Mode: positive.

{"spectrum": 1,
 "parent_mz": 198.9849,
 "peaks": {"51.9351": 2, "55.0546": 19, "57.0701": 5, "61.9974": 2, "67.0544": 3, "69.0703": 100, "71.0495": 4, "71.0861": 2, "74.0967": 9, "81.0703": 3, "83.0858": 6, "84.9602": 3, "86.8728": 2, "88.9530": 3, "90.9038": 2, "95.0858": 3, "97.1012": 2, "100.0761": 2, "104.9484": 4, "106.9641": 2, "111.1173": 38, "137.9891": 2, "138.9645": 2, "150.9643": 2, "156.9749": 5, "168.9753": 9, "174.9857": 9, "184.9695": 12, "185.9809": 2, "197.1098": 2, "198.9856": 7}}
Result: Formula: undetermined. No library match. The spectrum may be mixed. Observed at 13.0 min. Collision energy 35.

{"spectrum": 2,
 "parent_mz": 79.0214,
 "peaks": {"61.0110": [14, "C2H5S+ loss of H2O"], "61.4515": 7, "62.0189": 8, "63.9981": 100, "66.7220": 7, "67.4936": 8, "67.8845": 9, "68.1636": 8, "77.4012": 8, "79.0217": [75, "precursor"]}}
Result: Dimethyl sulfoxide, C[S+](C)[O-]; C2H6OS, [M+H]+. No standard was run. Estimated probability 0.90. Observed at 13.0 min. Collision energy 35.
Chance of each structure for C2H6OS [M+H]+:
Dimethyl sulfoxide, C[S+](C)[O-] (90%)
something else (10%)

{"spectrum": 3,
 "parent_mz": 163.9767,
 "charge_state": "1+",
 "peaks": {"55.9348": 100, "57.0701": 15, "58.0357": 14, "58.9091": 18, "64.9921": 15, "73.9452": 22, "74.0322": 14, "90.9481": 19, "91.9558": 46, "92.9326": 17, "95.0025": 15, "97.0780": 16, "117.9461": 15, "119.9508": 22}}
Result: Likely inorganic or metal-containing ion. Estimated probability 0.80. Observed at 13.1 min. Collision energy 35.

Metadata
Source: Vibrio cholerae
Mass spectrometer: Thermo Fusion Orbitrap
Study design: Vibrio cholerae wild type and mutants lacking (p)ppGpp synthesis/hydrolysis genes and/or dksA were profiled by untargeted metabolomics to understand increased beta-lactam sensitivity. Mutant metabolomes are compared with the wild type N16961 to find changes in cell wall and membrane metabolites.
Material: bacterial cells
Method: rp pos
Strain: N16961 background
Sample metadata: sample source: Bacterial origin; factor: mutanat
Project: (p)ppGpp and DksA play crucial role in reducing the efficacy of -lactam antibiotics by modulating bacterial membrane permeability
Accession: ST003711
